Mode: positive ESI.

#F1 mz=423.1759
[86.097, 24]|[95.050, 24]|[109.065, 23]|[121.101, 20]|[123.080, 22]|[137.096, 23]|[165.092, 21]|[186.128, 26]|[191.106, 20]|[203.154, 25]|[229.134, 130] = C14H17N2O+|[229.170, 29]|[241.134, 227] = C15H17N2O+|[257.127, 21]|[271.146, 51]|[301.155, 52] = C17H21N2O3+|[313.154, 78] = C18H21N2O3+|[331.165, 84]|[333.181, 33]|[359.159, 237] = C16H25NO8+•|[377.171, 999] = C19H25N2O6+|[387.150, 73]|[405.164, 331]
Result: Ion formula probably C20H27N2O8+. (p = 0.88). RT 5.9 min.

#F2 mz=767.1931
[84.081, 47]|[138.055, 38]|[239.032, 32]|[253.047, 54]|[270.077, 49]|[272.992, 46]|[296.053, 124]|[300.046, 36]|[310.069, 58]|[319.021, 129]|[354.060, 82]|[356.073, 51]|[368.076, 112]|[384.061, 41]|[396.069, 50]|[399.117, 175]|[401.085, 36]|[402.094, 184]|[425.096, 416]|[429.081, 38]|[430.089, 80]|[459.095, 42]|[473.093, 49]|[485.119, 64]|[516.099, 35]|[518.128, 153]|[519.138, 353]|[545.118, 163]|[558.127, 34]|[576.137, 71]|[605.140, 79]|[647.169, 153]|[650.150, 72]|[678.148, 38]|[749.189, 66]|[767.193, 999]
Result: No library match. No confident formula. Fragments with one fitting formula: 138.055 C7H8NO2+, 84.081 C5H10N+. RT 5.9 min.

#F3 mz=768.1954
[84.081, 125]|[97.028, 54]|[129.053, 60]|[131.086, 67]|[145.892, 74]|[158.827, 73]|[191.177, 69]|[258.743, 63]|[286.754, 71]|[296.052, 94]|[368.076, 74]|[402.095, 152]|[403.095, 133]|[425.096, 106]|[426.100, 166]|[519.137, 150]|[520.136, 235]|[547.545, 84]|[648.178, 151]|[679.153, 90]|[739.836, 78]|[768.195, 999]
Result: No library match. No confident formula. Fragments with one fitting formula: 131.086 C10H11+, 97.028 C5H5O2+, 84.081 C5H10N+. RT 5.9 min.

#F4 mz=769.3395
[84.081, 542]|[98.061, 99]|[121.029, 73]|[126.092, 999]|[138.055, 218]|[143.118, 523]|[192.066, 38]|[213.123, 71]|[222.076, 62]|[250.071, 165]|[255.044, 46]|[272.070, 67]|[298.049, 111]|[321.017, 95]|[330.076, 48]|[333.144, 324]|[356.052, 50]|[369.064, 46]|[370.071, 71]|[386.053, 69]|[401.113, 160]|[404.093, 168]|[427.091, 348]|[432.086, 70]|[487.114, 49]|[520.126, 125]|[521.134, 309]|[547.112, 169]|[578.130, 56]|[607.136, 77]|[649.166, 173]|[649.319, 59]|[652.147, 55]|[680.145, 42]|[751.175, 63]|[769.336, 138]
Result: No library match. No confident formula. Fragments with one fitting formula: 143.118 C7H15N2O+, 138.055 C7H8NO2+, 126.092 C7H12NO+, 98.061 C5H8NO+, 84.081 C5H10N+. RT 6.0 min.

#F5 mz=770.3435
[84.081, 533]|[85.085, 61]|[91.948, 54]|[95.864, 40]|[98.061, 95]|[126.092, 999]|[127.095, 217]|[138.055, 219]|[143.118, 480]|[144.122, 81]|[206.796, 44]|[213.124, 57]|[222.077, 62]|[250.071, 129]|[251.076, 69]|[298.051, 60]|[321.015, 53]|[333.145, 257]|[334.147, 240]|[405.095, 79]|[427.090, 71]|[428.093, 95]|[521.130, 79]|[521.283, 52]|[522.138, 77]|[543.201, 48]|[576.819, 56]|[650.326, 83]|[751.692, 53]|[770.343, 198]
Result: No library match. No confident formula. Fragments with one fitting formula: 143.118 C7H15N2O+, 138.055 C7H8NO2+, 126.092 C7H12NO+, 98.061 C5H8NO+, 84.081 C5H10N+. RT 6.0 min.

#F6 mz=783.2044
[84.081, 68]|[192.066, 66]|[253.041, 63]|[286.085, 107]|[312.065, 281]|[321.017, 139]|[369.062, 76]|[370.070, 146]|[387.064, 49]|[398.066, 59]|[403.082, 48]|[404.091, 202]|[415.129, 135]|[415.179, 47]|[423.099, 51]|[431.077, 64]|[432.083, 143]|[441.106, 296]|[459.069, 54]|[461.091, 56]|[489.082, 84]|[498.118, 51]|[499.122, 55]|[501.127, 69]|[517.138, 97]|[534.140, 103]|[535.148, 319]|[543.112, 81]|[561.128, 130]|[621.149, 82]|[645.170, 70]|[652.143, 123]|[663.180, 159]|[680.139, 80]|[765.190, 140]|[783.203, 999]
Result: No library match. No confident formula. Fragments with one fitting formula: 84.081 C5H10N+. RT 6.0 min.

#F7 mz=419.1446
[84.081, 999] = C5H10N+|[95.050, 24]|[97.065, 22]|[107.086, 22]|[109.065, 26]|[121.028, 68] = C7H5O2+|[121.065, 21]|[121.101, 25]|[123.081, 23]|[129.102, 119] = C6H13N2O+|[130.086, 107] = C6H12NO2+|[135.081, 22]|[137.023, 448] = C7H5O3+|[147.113, 181] = C6H15N2O2+|[149.097, 20]|[220.097, 324] = C12H14NO3+|[237.124, 27]|[283.129, 529] = C13H19N2O5+|[383.186, 27]|[401.151, 33]|[401.198, 39]
Result: [M+H]+ of C20H22N2O8; best candidate, uncertain: Azotochelin, O=C(NCCCCC(NC(=O)c1cccc(O)c1O)C(=O)O)c1cccc(O)c1O. (p = 0.67). RT 6.0 min.
Structure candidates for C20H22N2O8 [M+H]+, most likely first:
  Azotochelin, O=C(NCCCCC(NC(=O)c1cccc(O)c1O)C(=O)O)c1cccc(O)c1O (67%)
  none of these (33%)

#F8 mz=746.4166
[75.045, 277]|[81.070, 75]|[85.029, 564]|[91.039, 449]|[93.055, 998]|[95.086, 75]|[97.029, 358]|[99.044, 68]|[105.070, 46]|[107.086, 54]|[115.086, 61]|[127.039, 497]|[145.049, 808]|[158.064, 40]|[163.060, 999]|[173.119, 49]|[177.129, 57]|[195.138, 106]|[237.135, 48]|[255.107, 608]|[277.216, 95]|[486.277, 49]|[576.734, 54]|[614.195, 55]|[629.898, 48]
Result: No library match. No confident formula. Fragments with one fitting formula: 127.039 C6H7O3+, 115.086 C5H11N2O+, 107.086 C8H11+, 99.044 C5H7O2+, 97.029 C5H5O2+, 95.086 C7H11+, 93.055 C3H9O3+, 91.039 C3H7O3+, 85.029 C4H5O2+, 81.070 C6H9+, 75.045 C3H7O2+. RT 6.1 min.

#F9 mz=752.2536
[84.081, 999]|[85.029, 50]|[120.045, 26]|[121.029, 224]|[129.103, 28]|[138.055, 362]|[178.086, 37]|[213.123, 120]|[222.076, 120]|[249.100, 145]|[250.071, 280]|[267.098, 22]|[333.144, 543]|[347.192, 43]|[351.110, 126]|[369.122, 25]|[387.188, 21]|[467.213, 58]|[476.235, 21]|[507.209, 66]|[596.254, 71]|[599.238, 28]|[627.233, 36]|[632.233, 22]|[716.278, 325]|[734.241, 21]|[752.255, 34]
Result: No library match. No confident formula. Precursor loses HCl to 716.278. Fragments with one fitting formula: 138.055 C7H8NO2+, 85.029 C4H5O2+, 84.081 C5H10N+. RT 6.2 min.

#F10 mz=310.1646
[81.070, 62] = C6H9+|[83.050, 23]|[85.065, 80] = C5H9O+|[99.045, 121] = C5H7O2+|[101.060, 456] = C5H9O2+|[109.065, 74] = C7H9O+|[121.065, 34]|[125.060, 26]|[127.076, 79] = C7H11O2+|[149.060, 64] = C9H9O2+|[159.117, 27]|[165.091, 42] = C10H13O2+|[167.070, 214] = C9H11O3+|[169.101, 45] = C13H13+|[173.096, 51] = C12H13O+|[173.132, 35]|[183.117, 26]|[187.112, 244] = C13H15O+|[194.063, 60]|[201.128, 92] = C14H17O+|[211.112, 65] = C15H15O+|[214.099, 36]|[215.107, 114] = C14H15O2+|[222.058, 999]|[222.094, 58]|[229.122, 374] = C15H17O2+|[233.117, 71] = C14H17O3+|[239.106, 196] = C16H15O2+|[242.093, 113] = C15H14O3+•|[247.133, 50] = C15H19O3+|[257.117, 523] = C16H17O3+|[264.105, 141]|[275.128, 607] = C16H19O4+|[292.100, 82]|[292.158, 37]|[293.138, 300] = C16H21O5+
Result: Ion C16H24NO5+, likely [M+NH4]+ of C16H20O5; structure open. (p = 0.96). RT 6.2 min.

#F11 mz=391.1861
[81.034, 49] = C5H5O+|[81.070, 36]|[93.070, 42] = C7H9+|[95.050, 53] = C6H7O+|[95.086, 44] = C7H11+|[97.029, 586] = C5H5O2+|[97.065, 48] = C6H9O+|[99.044, 54] = C5H7O2+|[105.070, 48] = C8H9+|[107.086, 49] = C8H11+|[109.065, 55] = C7H9O+|[109.102, 39]|[119.086, 44] = C9H11+|[121.101, 35]|[123.081, 44] = C8H11O+|[133.101, 57] = C10H13+|[145.101, 39]|[149.023, 665] = C8H5O3+|[149.096, 46] = C10H13O+|[159.118, 34]|[161.096, 46] = C11H13O+|[163.112, 35]|[167.034, 61] = C8H7O4+|[171.117, 36]|[175.112, 34]|[205.123, 37]|[241.134, 37]|[242.104, 168]|[243.149, 50] = C15H19N2O+|[257.128, 622] = C15H17N2O2+|[259.144, 473] = C15H19N2O2+|[313.154, 159]|[345.169, 41]|[355.156, 41]|[355.191, 45]|[373.174, 999]
Result: Ion formula probably C20H27N2O6+. (p = 0.61). RT 6.3 min.

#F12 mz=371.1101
[79.055, 12] = C6H7+|[81.070, 13] = C6H9+|[83.050, 17] = C5H7O+|[93.070, 15] = C7H9+|[95.049, 19] = C6H7O+|[95.086, 21] = C7H11+|[97.065, 18] = C6H9O+|[99.044, 13] = C5H7O2+|[105.070, 17] = C8H9+|[107.086, 22] = C8H11+|[109.065, 27] = C7H9O+|[111.081, 13] = C7H11O+|[119.086, 26] = C9H11+|[121.065, 12] = C8H9O+|[121.102, 12] = C9H13+|[123.081, 20] = C8H11O+|[131.086, 12] = C10H11+|[133.101, 12] = C10H13+|[135.080, 12] = C9H11O+|[135.117, 13] = C10H15+|[136.100, 11]|[143.085, 15] = C11H11+|[145.101, 15] = C11H13+|[149.023, 18] = C8H5O3+|[165.091, 16] = C10H13O2+|[203.154, 209]|[205.084, 11] = C10H14NaO3+|[209.133, 12] = C16H17+|[223.095, 12] = C10H16NaO4+|[267.099, 50] = C15H16NaO3+|[303.120, 34]|[311.089, 168] = C16H16NaO5+|[325.179, 14]|[353.141, 20]|[353.177, 14]|[371.109, 999] = C18H20NaO7+ (precursor)
Result: Ion formula probably C18H20NaO7+. (p = 0.82). RT 6.3 min.

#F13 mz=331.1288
[123.081, 41] = C8H11O+|[149.023, 21]|[166.086, 22]|[186.091, 39]|[213.141, 20]|[223.123, 62] = C15H15N2+|[225.142, 27]|[239.117, 21]|[241.134, 46] = C15H17N2O+|[251.118, 47] = C16H15N2O+|[267.112, 42]|[269.128, 907] = C16H17N2O2+|[285.122, 24]|[287.139, 108] = C16H19N2O3+|[295.106, 27]|[313.083, 69]|[313.118, 999]|[313.147, 41]
Result: The ion is C17H19N2O5+. (p = 0.93). RT 6.4 min.

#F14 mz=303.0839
[81.070, 60] = C6H9+|[95.086, 67] = C7H11+|[107.086, 83] = C8H11+|[109.065, 69] = C7H9O+|[119.086, 73] = C9H11+|[123.080, 62] = C8H11O+|[133.101, 102] = C10H13+|[135.080, 84] = C9H11O+|[137.059, 76]|[137.096, 76] = C9H13O+|[143.085, 68] = C11H11+|[145.101, 81] = C11H13+|[155.068, 400] = C6H12NaO3+|[157.101, 78] = C12H13+|[159.081, 60] = C11H11O+|[159.117, 170]|[161.096, 76] = C11H13O+|[171.117, 68]|[173.097, 70] = C12H13O+|[175.112, 63] = C12H15O+|[189.015, 126]|[197.132, 61]|[201.128, 60]|[214.122, 245]|[225.127, 72]|[226.122, 176]|[239.144, 61]|[243.135, 121]|[257.127, 125]|[257.162, 178]|[261.149, 73]|[267.138, 91]|[285.121, 113]|[285.150, 173]|[285.184, 81]|[303.084, 999] = C14H16NaO6+ (precursor)
Result: Ion formula probably C14H16NaO6+. (p = 0.85). RT 6.4 min.

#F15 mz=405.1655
[85.029, 28]|[103.039, 20]|[213.102, 22]|[241.098, 63] = C14H13N2O2+|[241.134, 65] = C15H17N2O+|[242.105, 295] = C14H14N2O2+•|[257.128, 901] = C15H17N2O2+|[271.086, 28]|[299.138, 51]|[341.143, 25]|[357.107, 22]|[359.158, 151]|[372.133, 44]|[387.154, 999]|[405.167, 523] = C20H25N2O7+ (precursor)
Result: Ion C20H25N2O7+, likely [M+H]+ of C20H24N2O7; structure open. (p = 0.90). RT 6.5 min.

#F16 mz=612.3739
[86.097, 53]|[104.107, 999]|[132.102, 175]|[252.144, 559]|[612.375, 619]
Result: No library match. Candidate ion formulas, none certain: C32H54NO10+ (score 0.85, explains 97%). Fragments with one fitting formula: 132.102 C6H14NO2+, 104.107 C5H14NO+, 86.097 C5H12N+. RT 6.5 min.

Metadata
Source given for the study: environmental samples
Instrument: Q Exactive
Preparation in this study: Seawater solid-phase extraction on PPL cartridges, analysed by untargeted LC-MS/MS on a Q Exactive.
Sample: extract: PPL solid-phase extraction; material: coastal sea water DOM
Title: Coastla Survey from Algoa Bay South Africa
